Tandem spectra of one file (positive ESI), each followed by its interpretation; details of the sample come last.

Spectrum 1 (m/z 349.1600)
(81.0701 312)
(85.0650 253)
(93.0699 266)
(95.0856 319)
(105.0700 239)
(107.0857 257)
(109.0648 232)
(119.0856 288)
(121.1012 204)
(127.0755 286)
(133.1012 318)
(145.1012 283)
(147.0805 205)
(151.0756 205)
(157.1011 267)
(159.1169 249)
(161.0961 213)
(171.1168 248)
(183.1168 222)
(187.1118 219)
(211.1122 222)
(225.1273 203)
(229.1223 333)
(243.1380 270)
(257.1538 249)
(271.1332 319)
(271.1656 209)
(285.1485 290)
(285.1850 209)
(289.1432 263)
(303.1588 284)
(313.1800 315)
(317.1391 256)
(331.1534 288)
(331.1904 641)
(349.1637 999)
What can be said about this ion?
Probably not a sample metabolite as such: calcium adduct ion, CaC14H31NO4S+. RT = 463 s

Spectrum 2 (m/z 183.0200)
(102.0465 21)
(137.0154 139) (C8H6Cl+)
(165.0104 999) (C9H6ClO+)
(183.0210 495) (C9H8ClO2+ (precursor))
Best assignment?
C9H8ClO2+; most likely C9H7ClO2 as [M+H]+. No structure assigned. RT = 456 s.
Candidates for C9H7ClO2 [M+H]+, with the chance of each: 4-chlorocinnamic acid, O=C(O)C=Cc1ccc(Cl)cc1: 0.28; 3-(2-chlorophenyl)prop-2-enoic acid, O=C(O)C=Cc1ccccc1Cl: 0.06; 6-chloro-3-methyl-3H-2-benzofuran-1-one, CC1OC(=O)c2cc(Cl)ccc21: 0.04; 3-(3-chlorophenyl)prop-2-enoic acid, O=C(O)C=Cc1cccc(Cl)c1: 0.03; not listed: 0.59

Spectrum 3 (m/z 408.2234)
(81.0702 151) (C6H9+)
(85.0285 193) (C4H5O2+)
(87.0442 264) (C4H7O2+)
(95.0855 168) (C7H11+)
(97.0650 333) (C6H9O+)
(99.0439 193) (C5H7O2+)
(107.0855 153) (C8H11+)
(111.0442 526) (C6H7O2+)
(113.0595 201) (C6H9O2+)
(115.0754 422) (C6H11O2+)
(119.0853 145) (C9H11+)
(129.0546 220) (C6H9O3+)
(135.0805 366) (C9H11O+)
(141.0549 155) (C7H9O3+)
(143.0704 384) (C7H11O3+)
(145.0497 999) (C6H9O4+)
(145.1013 160) (C11H13+)
(155.0703 182) (C8H11O3+)
(159.0655 237) (C7H11O4+)
(161.0810 480) (C7H13O4+)
(183.1019 179) (C10H15O3+)
(199.0965 626) (C10H15O4+)
(209.1168 346) (C12H17O3+)
(213.1122 205) (C11H17O4+)
(215.1273 300) (C11H19O4+)
(217.1054 197)
(223.1314 154)
(285.1486 140)
(313.1434 187)
(327.1542 149)
(331.1543 151)
(345.1658 222)
(359.1478 183)
(373.1649 273)
(373.2002 229)
(391.1733 430)
Which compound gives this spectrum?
C18H34NO9+; most likely C18H30O9 as [M+NH4]+. No structure assigned. This scan alone may not settle the call. RT = 464 s

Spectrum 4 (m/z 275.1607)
(81.0701 31)
(83.0856 36)
(95.0856 37)
(105.0698 21)
(107.0854 20)
(119.0857 29)
(123.0806 30)
(137.0202 244) (C5H6NaO3+)
(145.1010 24)
(161.0959 28)
(173.0965 31)
(187.1114 29)
(201.0913 49)
(201.1276 26)
(215.1066 37)
(215.1429 47) (C15H19O+)
(219.0988 999) (C11H16NaO3+)
(229.1227 27)
(257.1534 47)
(275.1628 961) (C15H24NaO3+ (precursor))
Annotation?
Ion formula probably C15H24NaO3+. RT = 458 s

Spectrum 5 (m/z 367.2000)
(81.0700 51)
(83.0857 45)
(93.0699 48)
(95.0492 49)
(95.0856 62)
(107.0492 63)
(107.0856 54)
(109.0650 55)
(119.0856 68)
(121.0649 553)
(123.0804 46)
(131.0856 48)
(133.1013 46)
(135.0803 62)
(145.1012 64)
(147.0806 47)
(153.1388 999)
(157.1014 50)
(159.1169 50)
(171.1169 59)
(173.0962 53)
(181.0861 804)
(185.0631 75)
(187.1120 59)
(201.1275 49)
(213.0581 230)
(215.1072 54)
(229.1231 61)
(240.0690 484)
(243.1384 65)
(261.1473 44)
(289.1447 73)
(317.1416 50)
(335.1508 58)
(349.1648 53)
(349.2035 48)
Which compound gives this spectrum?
Fragments with one fitting formula: 171.1169 C13H15+, 157.1014 C12H13+, 153.1388 C9H17N2+, 145.1012 C11H13+, 135.0803 C9H11O+, 121.0649 C8H9O+, 119.0856 C9H11+, 109.0650 C7H9O+, 107.0856 C8H11+, 107.0492 C7H7O+, 95.0856 C7H11+, 81.0700 C6H9+. Formula: undetermined. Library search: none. RT = 459 s

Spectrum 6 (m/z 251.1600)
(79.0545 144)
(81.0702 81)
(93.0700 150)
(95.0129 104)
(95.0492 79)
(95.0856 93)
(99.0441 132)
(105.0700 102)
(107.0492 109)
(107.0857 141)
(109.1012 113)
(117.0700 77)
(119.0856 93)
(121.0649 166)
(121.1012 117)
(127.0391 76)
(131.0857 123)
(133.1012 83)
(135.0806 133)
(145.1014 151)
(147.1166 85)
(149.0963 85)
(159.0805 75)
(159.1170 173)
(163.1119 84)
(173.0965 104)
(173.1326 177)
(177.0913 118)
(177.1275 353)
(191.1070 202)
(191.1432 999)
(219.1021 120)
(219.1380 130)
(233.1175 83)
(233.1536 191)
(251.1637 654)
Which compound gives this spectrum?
Fragments with one fitting formula: 109.1012 C8H13+, 99.0441 C5H7O2+, 95.0856 C7H11+. Formula: undetermined. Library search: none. RT = 468 s

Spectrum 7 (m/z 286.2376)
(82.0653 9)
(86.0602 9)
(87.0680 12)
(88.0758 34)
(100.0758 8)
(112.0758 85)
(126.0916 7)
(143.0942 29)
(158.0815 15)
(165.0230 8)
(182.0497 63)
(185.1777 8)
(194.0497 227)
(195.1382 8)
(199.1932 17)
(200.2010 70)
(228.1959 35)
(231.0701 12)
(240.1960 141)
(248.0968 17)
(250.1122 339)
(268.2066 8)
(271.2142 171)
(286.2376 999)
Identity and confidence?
Ion formula probably C16H32NO3+. This scan alone may not settle the call. RT = 456 s

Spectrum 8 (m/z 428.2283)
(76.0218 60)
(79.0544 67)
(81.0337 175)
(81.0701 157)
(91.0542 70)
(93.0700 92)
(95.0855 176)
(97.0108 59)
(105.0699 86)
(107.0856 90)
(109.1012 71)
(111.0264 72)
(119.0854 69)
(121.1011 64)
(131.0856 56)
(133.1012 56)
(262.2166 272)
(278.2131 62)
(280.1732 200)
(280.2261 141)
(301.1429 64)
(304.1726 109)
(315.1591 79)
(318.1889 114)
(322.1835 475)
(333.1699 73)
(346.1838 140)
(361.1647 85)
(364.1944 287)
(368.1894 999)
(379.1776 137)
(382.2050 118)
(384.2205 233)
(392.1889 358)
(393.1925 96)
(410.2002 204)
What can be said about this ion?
Ion formula C21H34NO8+; adduct and structure open. This scan alone may not settle the call. RT = 462 s

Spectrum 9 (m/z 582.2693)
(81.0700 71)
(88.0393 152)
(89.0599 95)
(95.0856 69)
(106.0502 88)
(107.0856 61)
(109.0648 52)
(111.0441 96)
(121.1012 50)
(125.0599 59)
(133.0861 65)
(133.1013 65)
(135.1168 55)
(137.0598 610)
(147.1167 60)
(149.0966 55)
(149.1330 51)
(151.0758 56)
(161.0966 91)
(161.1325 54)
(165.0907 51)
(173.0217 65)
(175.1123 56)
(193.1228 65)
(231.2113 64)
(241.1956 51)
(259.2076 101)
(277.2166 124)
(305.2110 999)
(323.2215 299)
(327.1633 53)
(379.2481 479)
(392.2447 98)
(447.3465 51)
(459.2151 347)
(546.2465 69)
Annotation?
Fragments with one fitting formula: 161.1325 C12H17+, 151.0758 C9H11O2+, 149.1330 C11H17+, 149.0966 C10H13O+, 147.1167 C11H15+, 135.1168 C10H15+, 133.1013 C10H13+, 133.0861 C6H13O3+, 125.0599 C7H9O2+, 121.1012 C9H13+, 111.0441 C6H7O2+, 109.0648 C7H9O+, 107.0856 C8H11+, 106.0502 C3H8NO3+, 95.0856 C7H11+, 89.0599 C4H9O2+, 88.0393 C3H6NO2+, 81.0700 C6H9+. Formula: undetermined. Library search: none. RT = 455 s

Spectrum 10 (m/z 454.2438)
(81.0701 603) (C6H9+)
(83.0493 418) (C5H7O+)
(85.0286 750) (C4H5O2+)
(93.0702 595) (C7H9+)
(95.0854 565) (C7H11+)
(105.0700 547) (C8H9+)
(107.0857 550) (C8H11+)
(109.0651 525) (C7H9O+)
(109.1014 451) (C8H13+)
(117.0547 999) (C5H9O3+)
(119.0857 574) (C9H11+)
(121.1011 455) (C9H13+)
(127.0754 430) (C7H11O2+)
(131.0857 435) (C10H11+)
(133.1015 473) (C10H13+)
(145.1009 437) (C11H13+)
(157.1009 440) (C12H13+)
(189.0907 417) (C12H13O2+)
(299.1275 407)
(313.1480 450)
(313.1795 446) (C20H25O3+)
(327.1592 427) (C20H23O4+)
(341.1752 567) (C21H25O4+)
(345.1702 409) (C20H25O5+)
(359.1484 629) (C20H23O6+)
(359.1870 475)
(369.1702 449) (C22H25O5+)
(377.1561 406)
(387.1844 603)
(401.1963 493) (C23H29O6+)
(405.1459 645)
(405.1917 474) (C22H29O7+)
(419.1666 500)
(419.2152 782)
(437.2192 427)
(454.2414 426) (C23H36NO8+ (precursor))
What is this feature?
Ion formula probably C23H36NO8+. RT = 464 s

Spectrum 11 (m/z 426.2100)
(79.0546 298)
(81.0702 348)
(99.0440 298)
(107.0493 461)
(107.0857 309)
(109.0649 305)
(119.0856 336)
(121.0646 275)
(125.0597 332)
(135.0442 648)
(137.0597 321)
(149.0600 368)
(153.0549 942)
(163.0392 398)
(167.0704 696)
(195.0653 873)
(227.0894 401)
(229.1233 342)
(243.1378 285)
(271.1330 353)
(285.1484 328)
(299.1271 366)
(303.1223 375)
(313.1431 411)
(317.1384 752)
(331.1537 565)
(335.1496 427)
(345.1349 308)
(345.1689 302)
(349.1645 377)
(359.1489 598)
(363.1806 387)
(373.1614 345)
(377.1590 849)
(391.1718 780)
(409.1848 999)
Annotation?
Neutral losses: H2O + NH3 to 391.1718. Fragments with one fitting formula: 153.0549 C8H9O3+, 125.0597 C7H9O2+, 121.0646 C8H9O+, 119.0856 C9H11+, 109.0649 C7H9O+, 107.0857 C8H11+, 107.0493 C7H7O+, 99.0440 C5H7O2+, 81.0702 C6H9+, 79.0546 C6H7+. Candidate ion formulas, none certain: C19H33NNaO8+ 0.41. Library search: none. RT = 465 s

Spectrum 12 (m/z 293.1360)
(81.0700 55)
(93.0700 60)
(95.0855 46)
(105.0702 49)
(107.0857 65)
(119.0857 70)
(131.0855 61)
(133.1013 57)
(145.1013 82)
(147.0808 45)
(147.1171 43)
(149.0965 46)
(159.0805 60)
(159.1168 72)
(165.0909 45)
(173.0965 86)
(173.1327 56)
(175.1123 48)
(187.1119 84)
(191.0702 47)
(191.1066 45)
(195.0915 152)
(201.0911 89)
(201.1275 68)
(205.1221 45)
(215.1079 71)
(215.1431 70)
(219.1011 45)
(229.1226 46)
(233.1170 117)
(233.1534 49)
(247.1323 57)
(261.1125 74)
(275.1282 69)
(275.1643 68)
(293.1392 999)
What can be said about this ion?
Fragments with one fitting formula: 149.0965 C10H13O+, 147.1171 C11H15+, 133.1013 C10H13+, 131.0855 C10H11+, 119.0857 C9H11+, 107.0857 C8H11+, 105.0702 C8H9+, 95.0855 C7H11+, 93.0700 C7H9+, 81.0700 C6H9+. Formula: undetermined. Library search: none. RT = 456 s

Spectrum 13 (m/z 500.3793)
(81.0702 36)
(93.0699 35)
(95.0856 41) (C7H11+)
(97.0650 33)
(99.0442 33)
(99.0805 67) (C6H11O+)
(101.0962 42) (C6H13O+)
(105.0701 45) (C8H9+)
(107.0856 52) (C8H11+)
(109.1010 40)
(115.0754 125) (C6H11O2+)
(117.0911 999) (C6H13O2+)
(119.0858 39)
(121.1012 48) (C9H13+)
(126.0221 202)
(133.1012 40)
(135.1167 40) (C10H15+)
(147.1169 42) (C11H15+)
(149.1329 31)
(159.1178 34)
(161.1326 47) (C12H17+)
(163.1124 31)
(175.1333 414) (C9H19O3+)
(175.1483 53) (C13H19+)
(189.1637 34)
(192.1386 66) (C12H18NO+)
(201.1637 102) (C15H21+)
(208.0641 78)
(215.1799 73) (C16H23+)
(233.1751 176) (C12H25O4+)
(309.1671 228)
(321.2578 56)
(339.2684 106)
(447.3472 112)
(464.2834 490)
(483.3529 54) (C24H51O9+)
Which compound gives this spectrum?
Likely PPG (8), CC(O)COC(C)COC(C)COC(C)COC(C)COC(C)COC(C)COC(C)CO or a close isomer (C24H50O9, [M+NH4]+). Likely class: Organooxygen compounds. RT = 469 s.
Candidates for C24H50O9 [M+NH4]+, with the chance of each: PPG (8), CC(O)COC(C)COC(C)COC(C)COC(C)COC(C)COC(C)COC(C)CO: 0.21; not listed: 0.79

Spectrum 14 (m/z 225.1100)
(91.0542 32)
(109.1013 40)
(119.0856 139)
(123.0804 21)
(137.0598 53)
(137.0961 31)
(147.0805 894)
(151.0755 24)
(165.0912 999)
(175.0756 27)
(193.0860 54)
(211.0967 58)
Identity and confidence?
Candidate ion formulas, none certain: C10H18NaO4+ 0.09. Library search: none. RT = 468 s

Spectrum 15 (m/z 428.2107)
(79.0544 88) (C6H7+)
(81.0337 143) (C5H5O+)
(81.0701 172) (C6H9+)
(91.0543 73) (C7H7+)
(93.0699 109) (C7H9+)
(95.0856 184) (C7H11+)
(105.0700 65) (C8H9+)
(107.0856 98) (C8H11+)
(109.1013 81) (C8H13+)
(119.0857 82) (C9H11+)
(121.1013 74) (C9H13+)
(133.1010 73) (C10H13+)
(145.1012 65) (C11H13+)
(262.2166 209) (C17H28NO+)
(280.1730 173) (C16H26NOS+)
(280.2258 110)
(287.1641 70) (C18H23O3+)
(301.1432 82) (C18H21O4+)
(304.1724 95) (C18H26NOS+)
(315.1590 92) (C19H23O4+)
(318.1888 87) (C19H28NOS+)
(322.1838 424) (C18H28NO2S+)
(333.1696 101) (C19H25O5+)
(343.1535 68)
(346.1837 134) (C20H28NO2S+)
(361.1644 117)
(364.1946 268) (C20H30NO3S+)
(368.1895 999) (C19H30NO4S+)
(375.1818 65)
(379.1775 140)
(382.2055 107) (C20H32NO4S+)
(384.2207 254) (C20H34NO4S+)
(392.1887 342) (C21H30NO4S+)
(393.1938 153)
(410.1996 212) (C21H32NO5S+)
(428.2151 152) (C21H34NO6S+ (precursor))
Which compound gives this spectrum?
Ion formula probably C21H34NO6S+. RT = 463 s

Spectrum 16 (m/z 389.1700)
(81.0701 378) (C6H9+)
(93.0699 349) (C7H9+)
(95.0492 309) (C6H7O+)
(95.0855 314) (C7H11+)
(99.0443 348) (C5H7O2+)
(105.0699 334) (C8H9+)
(107.0858 346) (C8H11+)
(109.0650 248) (C7H9O+)
(109.1013 269) (C8H13+)
(119.0856 380) (C9H11+)
(121.0649 244) (C8H9O+)
(133.1013 311) (C10H13+)
(135.0806 229) (C9H11O+)
(145.1013 308) (C11H13+)
(147.0807 284) (C10H11O+)
(157.1011 277) (C12H13+)
(159.0805 265) (C11H11O+)
(159.1166 242) (C12H15+)
(161.0960 254) (C11H13O+)
(169.1016 271) (C13H13+)
(171.1165 238) (C13H15+)
(173.0962 267) (C12H13O+)
(175.1118 355) (C12H15O+)
(176.0374 249)
(193.1225 251) (C12H17O2+)
(211.1129 237)
(229.1211 281)
(255.1138 845) (C15H15N2O2+)
(283.1075 533) (C16H15N2O3+)
(287.1387 999) (C16H19N2O3+)
(315.1304 239)
(329.1431 393)
(343.1906 223)
(357.1367 472)
(361.1763 332) (C19H25N2O5+)
(371.1862 376)
Identity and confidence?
C20H25N2O6+; most likely C20H24N2O6 as [M+H]+. No structure assigned. This scan alone may not settle the call. RT = 462 s

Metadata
Source given for the study: environmental samples
MS platform: Q Exactive
Sample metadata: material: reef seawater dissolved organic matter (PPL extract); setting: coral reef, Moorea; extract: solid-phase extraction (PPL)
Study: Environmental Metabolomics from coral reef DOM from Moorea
